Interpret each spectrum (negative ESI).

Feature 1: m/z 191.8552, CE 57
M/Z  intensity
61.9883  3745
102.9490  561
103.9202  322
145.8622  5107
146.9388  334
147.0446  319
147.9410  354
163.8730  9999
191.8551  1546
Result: Reads as inorganic or metal-containing ion. RT = 361 s

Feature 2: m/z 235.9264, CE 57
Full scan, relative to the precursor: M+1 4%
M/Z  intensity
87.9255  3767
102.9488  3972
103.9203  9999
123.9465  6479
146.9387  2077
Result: Reads as inorganic or metal-containing ion. RT = 362 s

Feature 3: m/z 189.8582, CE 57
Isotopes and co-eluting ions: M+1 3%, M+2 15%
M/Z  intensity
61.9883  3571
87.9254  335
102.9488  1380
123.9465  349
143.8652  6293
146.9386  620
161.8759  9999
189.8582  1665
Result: Reads as inorganic or metal-containing ion. RT = 362 s

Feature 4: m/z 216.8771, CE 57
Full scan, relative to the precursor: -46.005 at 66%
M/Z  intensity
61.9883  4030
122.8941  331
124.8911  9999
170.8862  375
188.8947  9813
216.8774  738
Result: Reads as inorganic or metal-containing ion. RT = 362 s

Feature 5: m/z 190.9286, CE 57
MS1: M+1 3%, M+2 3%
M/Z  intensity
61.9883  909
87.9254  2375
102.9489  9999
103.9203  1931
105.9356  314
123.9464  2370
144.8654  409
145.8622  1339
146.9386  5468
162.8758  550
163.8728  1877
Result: Reads as inorganic or metal-containing ion. RT = 363 s

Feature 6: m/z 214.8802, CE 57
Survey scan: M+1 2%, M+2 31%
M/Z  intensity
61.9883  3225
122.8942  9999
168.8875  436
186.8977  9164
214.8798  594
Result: Reads as inorganic or metal-containing ion. RT = 363 s

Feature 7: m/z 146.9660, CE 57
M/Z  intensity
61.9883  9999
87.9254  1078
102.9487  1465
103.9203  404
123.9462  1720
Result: Reads as inorganic or metal-containing ion. This scan alone may not settle the call. RT = 364 s

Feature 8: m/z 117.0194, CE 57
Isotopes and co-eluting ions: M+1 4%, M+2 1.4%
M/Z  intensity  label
73.0295  9999  C3H5O2- (loss of CO2)
99.0089  1059  C4H3O3- (loss of H2O)
99.9259  8551
100.9258  328
117.0195  1895  C4H5O4- (precursor)
Result: [M-H]- of C4H6O4, probably Succinic acid, O=C(O)CCC(=O)O. RT = 364 s.
Ranked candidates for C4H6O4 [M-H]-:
  Succinic acid, O=C(O)CCC(=O)O, p=0.75
  not listed, p=0.25

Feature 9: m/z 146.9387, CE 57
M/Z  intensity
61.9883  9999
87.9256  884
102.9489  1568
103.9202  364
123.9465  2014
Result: Reads as inorganic or metal-containing ion. The spectrum may be mixed. RT = 364 s

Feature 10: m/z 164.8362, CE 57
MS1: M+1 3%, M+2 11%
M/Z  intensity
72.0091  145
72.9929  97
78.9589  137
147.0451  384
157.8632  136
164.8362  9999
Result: Reads as inorganic or metal-containing ion. This scan alone may not settle the call. RT = 365 s

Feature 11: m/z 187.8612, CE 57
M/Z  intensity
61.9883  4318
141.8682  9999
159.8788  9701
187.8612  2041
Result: Reads as inorganic or metal-containing ion. RT = 365 s

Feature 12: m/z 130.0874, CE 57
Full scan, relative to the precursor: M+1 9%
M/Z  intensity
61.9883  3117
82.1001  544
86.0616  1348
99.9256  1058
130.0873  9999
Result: Best ion formula, uncertain: C6H12NO2-. RT = 365 s

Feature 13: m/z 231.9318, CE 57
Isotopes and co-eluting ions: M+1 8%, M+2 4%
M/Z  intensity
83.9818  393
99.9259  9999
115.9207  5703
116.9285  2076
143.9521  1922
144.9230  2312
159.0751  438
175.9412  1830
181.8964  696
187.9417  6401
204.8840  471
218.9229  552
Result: Reads as inorganic or metal-containing ion. RT = 366 s

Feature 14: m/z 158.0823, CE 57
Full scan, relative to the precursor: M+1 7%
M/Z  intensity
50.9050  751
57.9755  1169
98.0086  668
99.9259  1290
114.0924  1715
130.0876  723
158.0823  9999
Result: C7H12NO3-; most likely C7H13NO3 as [M-H]-. No structure assigned. RT = 366 s

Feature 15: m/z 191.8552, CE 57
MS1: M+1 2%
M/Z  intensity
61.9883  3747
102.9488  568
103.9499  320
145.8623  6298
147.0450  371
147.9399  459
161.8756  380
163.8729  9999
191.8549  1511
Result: Reads as inorganic or metal-containing ion. RT = 367 s

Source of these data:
Organism listed for the study: Eggerthella lenta
Instrument: Thermo Q Exactive HF hybrid Orbitrap
Sample: strain: c; time point: TP4; chromatography: HILIC; ACQUITY UPLC BEH Amide (150 x 2.1mm,1.7um); material: Bacterial culture supernatant; time: 56; sample: R_c_TP4i_2
Title: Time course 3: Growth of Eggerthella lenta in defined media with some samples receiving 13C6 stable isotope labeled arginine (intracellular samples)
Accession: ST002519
